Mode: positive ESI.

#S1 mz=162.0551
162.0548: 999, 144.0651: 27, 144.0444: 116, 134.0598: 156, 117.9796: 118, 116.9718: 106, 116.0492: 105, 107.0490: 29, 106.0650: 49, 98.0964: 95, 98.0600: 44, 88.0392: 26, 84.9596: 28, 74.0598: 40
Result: C9H8NO2+; most likely C9H7NO2 as [M+H]+. No structure assigned. Elutes at 1.3 min.

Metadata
Sample origin: Mus musculus
Acquired on: Q Exactive
Run details: material: feces; method: Q Exactive; strain: C57BL/6J
Data set: Hyperglycemic Gut Antibiotic Resilience
